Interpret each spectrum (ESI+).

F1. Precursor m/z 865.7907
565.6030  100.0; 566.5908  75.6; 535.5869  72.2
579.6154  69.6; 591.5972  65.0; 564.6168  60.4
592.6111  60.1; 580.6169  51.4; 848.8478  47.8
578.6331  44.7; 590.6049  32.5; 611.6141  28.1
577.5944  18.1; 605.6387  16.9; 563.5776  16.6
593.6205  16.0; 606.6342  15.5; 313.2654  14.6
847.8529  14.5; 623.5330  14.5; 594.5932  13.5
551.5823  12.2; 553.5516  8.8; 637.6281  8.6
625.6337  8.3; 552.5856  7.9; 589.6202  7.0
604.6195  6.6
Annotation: Tentative composition C53H105N2O6+. This ion alone may not settle the call. RT = 4258 s

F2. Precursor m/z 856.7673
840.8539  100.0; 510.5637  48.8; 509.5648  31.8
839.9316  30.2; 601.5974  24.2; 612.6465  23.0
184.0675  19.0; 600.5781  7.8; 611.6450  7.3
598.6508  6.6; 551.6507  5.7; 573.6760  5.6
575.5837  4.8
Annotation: Tentative composition C55H102NO5+. This scan alone may not settle the call. RT = 4259 s

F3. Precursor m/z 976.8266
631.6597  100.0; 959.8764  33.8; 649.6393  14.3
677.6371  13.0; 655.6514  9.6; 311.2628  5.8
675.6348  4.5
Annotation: The ion is C63H110NO6+. This scan alone may not settle the call. RT = 4261 s

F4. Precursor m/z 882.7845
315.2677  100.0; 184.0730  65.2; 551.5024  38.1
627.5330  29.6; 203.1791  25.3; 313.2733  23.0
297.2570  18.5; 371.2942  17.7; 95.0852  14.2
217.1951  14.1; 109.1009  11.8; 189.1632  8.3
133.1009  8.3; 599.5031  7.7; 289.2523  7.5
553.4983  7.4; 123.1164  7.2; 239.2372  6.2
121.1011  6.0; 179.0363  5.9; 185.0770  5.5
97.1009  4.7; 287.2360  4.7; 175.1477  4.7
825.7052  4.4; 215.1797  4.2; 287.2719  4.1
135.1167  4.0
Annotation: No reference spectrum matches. No confident formula. By mass alone: 133.1009 C10H13+, 123.1164 C9H15+, 121.1011 C9H13+, 109.1009 C8H13+, 95.0852 C7H11+. RT = 4261 s

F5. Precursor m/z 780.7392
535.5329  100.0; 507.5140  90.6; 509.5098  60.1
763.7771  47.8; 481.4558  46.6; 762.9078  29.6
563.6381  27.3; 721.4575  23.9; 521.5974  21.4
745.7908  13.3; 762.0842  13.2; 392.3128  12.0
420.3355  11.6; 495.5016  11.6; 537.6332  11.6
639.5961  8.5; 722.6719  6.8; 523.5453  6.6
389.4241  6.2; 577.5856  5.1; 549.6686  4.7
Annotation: Tentative composition C49H98NO5+. RT = 4263 s

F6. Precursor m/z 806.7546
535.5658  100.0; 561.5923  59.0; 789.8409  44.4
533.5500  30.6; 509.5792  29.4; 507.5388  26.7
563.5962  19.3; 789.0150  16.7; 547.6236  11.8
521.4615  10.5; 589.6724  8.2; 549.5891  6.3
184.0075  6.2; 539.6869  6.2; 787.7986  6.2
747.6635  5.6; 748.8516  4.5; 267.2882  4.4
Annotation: Tentative composition C51H100NO5+. RT = 4266 s

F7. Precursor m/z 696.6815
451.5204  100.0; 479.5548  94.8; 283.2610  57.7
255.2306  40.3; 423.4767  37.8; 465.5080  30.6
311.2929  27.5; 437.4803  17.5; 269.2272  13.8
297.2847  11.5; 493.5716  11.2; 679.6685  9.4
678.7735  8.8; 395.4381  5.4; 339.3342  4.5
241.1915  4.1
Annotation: Tentative composition C44H90NO4+. RT = 4268 s

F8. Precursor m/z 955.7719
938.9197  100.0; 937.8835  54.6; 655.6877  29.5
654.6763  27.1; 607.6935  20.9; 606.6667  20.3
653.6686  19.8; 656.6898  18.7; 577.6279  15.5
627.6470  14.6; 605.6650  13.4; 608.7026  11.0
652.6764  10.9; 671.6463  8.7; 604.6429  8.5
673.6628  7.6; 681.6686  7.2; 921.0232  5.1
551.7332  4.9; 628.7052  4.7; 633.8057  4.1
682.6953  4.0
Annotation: The ion is C61H104NaO6+. This scan alone may not settle the call. RT = 4270 s

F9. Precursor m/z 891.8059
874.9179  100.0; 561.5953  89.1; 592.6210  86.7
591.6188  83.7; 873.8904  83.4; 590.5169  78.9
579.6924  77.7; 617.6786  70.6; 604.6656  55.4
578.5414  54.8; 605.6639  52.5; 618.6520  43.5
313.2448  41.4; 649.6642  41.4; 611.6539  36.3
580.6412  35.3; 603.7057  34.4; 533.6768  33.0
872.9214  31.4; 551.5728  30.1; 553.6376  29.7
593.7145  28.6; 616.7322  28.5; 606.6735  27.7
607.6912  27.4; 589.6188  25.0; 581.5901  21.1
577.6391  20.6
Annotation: Tentative composition C55H107N2O6+. This ion alone may not settle the call. RT = 4271 s

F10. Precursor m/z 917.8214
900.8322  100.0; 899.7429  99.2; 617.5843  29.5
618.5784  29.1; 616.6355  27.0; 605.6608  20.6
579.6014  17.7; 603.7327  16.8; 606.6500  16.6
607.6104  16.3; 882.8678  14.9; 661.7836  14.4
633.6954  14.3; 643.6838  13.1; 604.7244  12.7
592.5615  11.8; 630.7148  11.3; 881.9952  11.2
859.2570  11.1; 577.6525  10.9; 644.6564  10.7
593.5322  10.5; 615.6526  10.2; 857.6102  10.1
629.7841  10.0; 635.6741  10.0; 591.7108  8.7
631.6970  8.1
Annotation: Tentative composition C57H109N2O6+. This scan alone may not settle the call. RT = 4271 s

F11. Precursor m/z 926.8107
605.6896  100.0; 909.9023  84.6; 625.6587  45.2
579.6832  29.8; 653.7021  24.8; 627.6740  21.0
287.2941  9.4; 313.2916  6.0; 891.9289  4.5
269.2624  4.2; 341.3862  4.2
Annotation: Tentative composition C59H108NO6+. This scan alone may not settle the call. RT = 4274 s

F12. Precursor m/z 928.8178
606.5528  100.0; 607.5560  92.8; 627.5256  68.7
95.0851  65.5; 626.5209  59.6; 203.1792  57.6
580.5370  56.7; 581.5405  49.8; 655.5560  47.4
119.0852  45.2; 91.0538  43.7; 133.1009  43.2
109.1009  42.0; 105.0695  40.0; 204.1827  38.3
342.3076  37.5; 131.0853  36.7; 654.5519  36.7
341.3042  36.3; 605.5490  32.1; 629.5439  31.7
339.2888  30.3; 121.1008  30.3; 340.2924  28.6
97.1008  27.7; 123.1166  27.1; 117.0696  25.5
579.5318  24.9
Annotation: The ion is C59H108NO6+. The selected precursor is its M+2 isotope peak. RT = 4274 s

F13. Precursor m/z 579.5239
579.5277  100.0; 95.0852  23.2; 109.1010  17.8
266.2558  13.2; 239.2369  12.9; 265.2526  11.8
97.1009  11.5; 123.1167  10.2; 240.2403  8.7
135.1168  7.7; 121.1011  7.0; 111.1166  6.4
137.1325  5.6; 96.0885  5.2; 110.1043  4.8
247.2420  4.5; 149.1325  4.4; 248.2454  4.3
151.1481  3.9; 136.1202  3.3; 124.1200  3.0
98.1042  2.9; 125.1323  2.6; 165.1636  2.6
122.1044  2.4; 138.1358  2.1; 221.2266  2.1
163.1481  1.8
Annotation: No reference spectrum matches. No confident formula. By mass alone: 165.1636 C12H21+, 163.1481 C12H19+, 151.1481 C11H19+, 149.1325 C11H17+, 137.1325 C10H17+, 135.1168 C10H15+, 125.1323 C9H17+, 123.1167 C9H15+, 121.1011 C9H13+, 111.1166 C8H15+, 109.1010 C8H13+, 97.1009 C7H13+, 95.0852 C7H11+. RT = 4276 s

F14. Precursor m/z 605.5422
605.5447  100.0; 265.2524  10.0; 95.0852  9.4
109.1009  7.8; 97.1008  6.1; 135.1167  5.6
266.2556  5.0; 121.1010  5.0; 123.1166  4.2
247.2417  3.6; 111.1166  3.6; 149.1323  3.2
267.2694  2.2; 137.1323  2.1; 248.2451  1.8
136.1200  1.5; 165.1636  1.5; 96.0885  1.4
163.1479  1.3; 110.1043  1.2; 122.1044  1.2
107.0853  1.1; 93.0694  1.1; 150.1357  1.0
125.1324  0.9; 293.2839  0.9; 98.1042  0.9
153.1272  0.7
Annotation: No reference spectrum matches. No confident formula. By mass alone: 165.1636 C12H21+, 163.1479 C12H19+, 153.1272 C10H17O+, 149.1323 C11H17+, 137.1323 C10H17+, 135.1167 C10H15+, 125.1324 C9H17+, 123.1166 C9H15+, 121.1010 C9H13+, 111.1166 C8H15+, 109.1009 C8H13+, 107.0853 C8H11+, 97.1008 C7H13+, 95.0852 C7H11+, 93.0694 C7H9+. RT = 4277 s

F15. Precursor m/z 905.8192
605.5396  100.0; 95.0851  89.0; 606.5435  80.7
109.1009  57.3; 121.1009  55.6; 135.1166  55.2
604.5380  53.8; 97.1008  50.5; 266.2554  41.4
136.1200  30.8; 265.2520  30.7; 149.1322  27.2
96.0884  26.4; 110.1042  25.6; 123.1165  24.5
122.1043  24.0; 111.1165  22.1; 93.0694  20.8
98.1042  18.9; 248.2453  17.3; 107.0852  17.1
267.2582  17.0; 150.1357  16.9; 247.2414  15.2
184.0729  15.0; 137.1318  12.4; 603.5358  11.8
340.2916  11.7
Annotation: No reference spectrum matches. No confident formula. By mass alone: 149.1322 C11H17+, 137.1318 C10H17+, 135.1166 C10H15+, 123.1165 C9H15+, 121.1009 C9H13+, 111.1165 C8H15+, 109.1009 C8H13+, 107.0852 C8H11+, 97.1008 C7H13+, 95.0851 C7H11+, 93.0694 C7H9+. RT = 4279 s

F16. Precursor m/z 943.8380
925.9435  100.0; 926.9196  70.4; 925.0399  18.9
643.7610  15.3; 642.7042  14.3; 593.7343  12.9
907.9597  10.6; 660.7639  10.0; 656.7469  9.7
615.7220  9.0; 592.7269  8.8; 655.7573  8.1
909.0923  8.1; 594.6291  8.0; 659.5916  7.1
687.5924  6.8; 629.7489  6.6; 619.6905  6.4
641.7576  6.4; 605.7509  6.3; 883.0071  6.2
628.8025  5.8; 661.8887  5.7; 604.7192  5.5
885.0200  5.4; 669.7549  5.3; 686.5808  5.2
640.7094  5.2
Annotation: Tentative composition C59H111N2O6+. This ion alone may not settle the call. Some main peaks are unassigned, so the spectrum may be mixed. RT = 4281 s

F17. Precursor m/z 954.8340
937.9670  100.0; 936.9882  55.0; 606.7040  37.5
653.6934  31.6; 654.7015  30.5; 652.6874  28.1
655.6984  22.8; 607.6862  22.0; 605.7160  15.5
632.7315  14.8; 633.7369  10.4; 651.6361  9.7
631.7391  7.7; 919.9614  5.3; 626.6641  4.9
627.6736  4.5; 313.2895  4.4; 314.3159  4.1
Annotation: The ion is C61H110NO6+. The selected precursor is its M+2 isotope peak. RT = 4282 s

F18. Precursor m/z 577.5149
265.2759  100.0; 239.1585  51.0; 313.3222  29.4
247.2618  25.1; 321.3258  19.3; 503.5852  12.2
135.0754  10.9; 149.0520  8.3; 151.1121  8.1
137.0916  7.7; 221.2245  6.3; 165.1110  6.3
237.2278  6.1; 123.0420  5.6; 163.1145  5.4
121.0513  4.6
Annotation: The ion is C37H69O4+. This scan alone may not settle the call. Some main peaks are unassigned, so the spectrum may be mixed. RT = 4285 s

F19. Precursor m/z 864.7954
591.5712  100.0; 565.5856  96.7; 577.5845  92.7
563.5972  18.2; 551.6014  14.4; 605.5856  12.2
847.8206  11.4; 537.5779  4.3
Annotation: The ion is C54H106NO6+. This scan alone may not settle the call. RT = 4289 s

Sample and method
Organism: Homo sapiens
Acquired on: LTQ Orbitrap Velos
Sample metadata: treatment: icMERS-CoV infection; method: lipidomics, positive mode; time: 12 hours; material: Calu-3 2B4 cells
Dataset: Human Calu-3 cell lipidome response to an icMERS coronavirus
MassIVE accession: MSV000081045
